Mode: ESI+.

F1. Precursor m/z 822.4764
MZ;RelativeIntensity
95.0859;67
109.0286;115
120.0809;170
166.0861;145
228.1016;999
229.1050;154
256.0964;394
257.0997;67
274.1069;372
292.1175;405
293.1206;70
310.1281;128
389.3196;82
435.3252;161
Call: Small ions: 120.0809 C8H10N+, 109.0286 C6H5O2+, 95.0859 C7H11+. Possible markers: 120.0809 (phenylalanine immonium). No formula scored well. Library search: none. Retention time: 5.5 min.

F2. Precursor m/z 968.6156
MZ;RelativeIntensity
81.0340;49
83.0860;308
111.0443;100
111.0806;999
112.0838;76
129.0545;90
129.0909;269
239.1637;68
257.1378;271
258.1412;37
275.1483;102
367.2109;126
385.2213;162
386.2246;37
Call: Small ions: 129.0909 C7H13O2+, 129.0545 C6H9O3+, 111.0806 C7H11O+, 111.0443 C6H7O2+, 83.0860 C6H11+. No formula scored well. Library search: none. Retention time: 5.6 min.

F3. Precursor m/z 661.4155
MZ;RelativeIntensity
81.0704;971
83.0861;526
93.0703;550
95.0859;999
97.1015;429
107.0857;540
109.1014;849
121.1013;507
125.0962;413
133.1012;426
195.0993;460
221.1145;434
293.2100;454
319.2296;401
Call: Small ions: 125.0962 C8H13O+, 109.1014 C8H13+, 107.0857 C8H11+, 97.1015 C7H13+, 95.0859 C7H11+, 93.0703 C7H9+, 83.0861 C6H11+, 81.0704 C6H9+. No formula scored well. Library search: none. Retention time: 5.6 min.

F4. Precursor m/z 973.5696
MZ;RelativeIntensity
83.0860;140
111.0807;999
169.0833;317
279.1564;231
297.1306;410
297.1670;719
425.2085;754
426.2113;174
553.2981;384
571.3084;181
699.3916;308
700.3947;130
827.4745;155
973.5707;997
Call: Small ions: 111.0807 C7H11O+, 83.0860 C6H11+. No formula scored well. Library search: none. Retention time: 5.6 min.

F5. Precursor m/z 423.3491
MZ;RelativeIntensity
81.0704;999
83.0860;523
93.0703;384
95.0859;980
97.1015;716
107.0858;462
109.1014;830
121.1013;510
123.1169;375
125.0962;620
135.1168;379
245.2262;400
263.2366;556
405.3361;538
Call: Small ions: 125.0962 C8H13O+, 109.1014 C8H13+, 107.0858 C8H11+, 97.1015 C7H13+, 95.0859 C7H11+, 93.0703 C7H9+, 83.0860 C6H11+, 81.0704 C6H9+. No formula scored well. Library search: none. Retention time: 5.6 min.

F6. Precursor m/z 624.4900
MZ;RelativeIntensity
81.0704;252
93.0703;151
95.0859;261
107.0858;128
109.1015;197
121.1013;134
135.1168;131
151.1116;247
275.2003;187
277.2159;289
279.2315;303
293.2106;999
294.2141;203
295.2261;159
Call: Small ions: 151.1116 C10H15O+, 109.1015 C8H13+, 107.0858 C8H11+, 95.0859 C7H11+, 93.0703 C7H9+, 81.0704 C6H9+. No formula scored well. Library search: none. Retention time: 5.7 min.

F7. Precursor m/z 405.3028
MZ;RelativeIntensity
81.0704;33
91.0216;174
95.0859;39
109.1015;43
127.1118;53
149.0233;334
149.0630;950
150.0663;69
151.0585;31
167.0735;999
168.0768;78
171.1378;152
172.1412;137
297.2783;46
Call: Small ions: 127.1118 C8H15O+. Formula candidates: C22H45O4S+ (78% of fragment height). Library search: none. Retention time: 5.7 min.

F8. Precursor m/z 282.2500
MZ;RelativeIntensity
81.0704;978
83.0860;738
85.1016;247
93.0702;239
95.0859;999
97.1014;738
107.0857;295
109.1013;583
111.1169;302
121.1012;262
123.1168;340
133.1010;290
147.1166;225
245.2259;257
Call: Small ions: 85.1016 C6H13+, 81.0704 C6H9+. No formula scored well. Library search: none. Retention time: 5.5 min.

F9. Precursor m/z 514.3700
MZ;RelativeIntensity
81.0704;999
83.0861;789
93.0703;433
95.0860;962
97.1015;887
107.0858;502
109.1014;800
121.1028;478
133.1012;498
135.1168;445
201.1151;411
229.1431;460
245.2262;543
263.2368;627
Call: Small ions: 109.1014 C8H13+, 107.0858 C8H11+, 97.1015 C7H13+, 95.0860 C7H11+, 93.0703 C7H9+, 83.0861 C6H11+, 81.0704 C6H9+. No formula scored well. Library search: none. Retention time: 5.6 min.

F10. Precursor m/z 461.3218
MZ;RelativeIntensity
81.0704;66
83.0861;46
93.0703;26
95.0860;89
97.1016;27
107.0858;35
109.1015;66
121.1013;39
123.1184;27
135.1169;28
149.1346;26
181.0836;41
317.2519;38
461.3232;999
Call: Small ions: 109.1015 C8H13+, 107.0858 C8H11+, 97.1016 C7H13+, 95.0860 C7H11+, 93.0703 C7H9+, 83.0861 C6H11+, 81.0704 C6H9+. Formula candidates: C23H45N2O7+ (76% of fragment height). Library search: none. Retention time: 5.7 min.

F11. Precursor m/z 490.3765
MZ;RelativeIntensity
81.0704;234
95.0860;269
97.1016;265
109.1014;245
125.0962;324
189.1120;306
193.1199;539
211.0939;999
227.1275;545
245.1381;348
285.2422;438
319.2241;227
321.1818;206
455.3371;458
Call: Small ions: 125.0962 C8H13O+, 109.1014 C8H13+, 97.1016 C7H13+, 95.0860 C7H11+, 81.0704 C6H9+. No formula scored well. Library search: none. Retention time: 5.6 min.

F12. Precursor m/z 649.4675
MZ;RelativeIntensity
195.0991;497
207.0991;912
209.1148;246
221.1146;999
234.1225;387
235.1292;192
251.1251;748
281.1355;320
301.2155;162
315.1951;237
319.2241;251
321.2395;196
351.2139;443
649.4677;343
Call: No formula scored well. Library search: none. Retention time: 5.6 min.

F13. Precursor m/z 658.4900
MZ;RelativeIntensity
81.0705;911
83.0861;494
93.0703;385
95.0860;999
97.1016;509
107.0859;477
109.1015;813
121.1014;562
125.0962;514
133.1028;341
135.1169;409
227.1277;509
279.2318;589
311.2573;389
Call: Small ions: 125.0962 C8H13O+, 109.1015 C8H13+, 107.0859 C8H11+, 97.1016 C7H13+, 95.0860 C7H11+, 93.0703 C7H9+, 83.0861 C6H11+, 81.0705 C6H9+. Formula candidates: C36H68NO9+ (87% of fragment height). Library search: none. Retention time: 5.7 min.

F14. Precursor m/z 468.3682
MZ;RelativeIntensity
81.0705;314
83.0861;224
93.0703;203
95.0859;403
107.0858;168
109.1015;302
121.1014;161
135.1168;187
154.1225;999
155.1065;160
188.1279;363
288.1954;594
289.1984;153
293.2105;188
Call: Ion formula probably C27H50NO5+. This ion alone may not settle the call. Estimated probability 0.82. Retention time: 5.7 min.

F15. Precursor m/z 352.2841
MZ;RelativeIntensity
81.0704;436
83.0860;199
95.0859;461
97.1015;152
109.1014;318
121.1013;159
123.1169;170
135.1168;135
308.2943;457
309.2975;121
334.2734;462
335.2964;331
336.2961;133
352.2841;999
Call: Neutral losses: H2O to 334.2734, CO2 to 308.2943. Fragments: 334.2734 C21H36NO2+, 308.2943 C20H38NO+, 95.0859 C7H11+. Tentatively the lipid FA 18:2 amide of alanine (C21H37NO3, [M+H]+). Estimated probability 0.51. Retention time: 5.6 min.

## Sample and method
Species named by the depositors: Homo sapiens
MS platform: Q Exactive
Preparation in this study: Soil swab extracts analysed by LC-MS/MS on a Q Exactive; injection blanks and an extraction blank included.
Setting: pine forest
Material: soil beneath corpse left hip
Time: 16 days since placement
Health: post rupture
Treatment: corpse decomposition
Data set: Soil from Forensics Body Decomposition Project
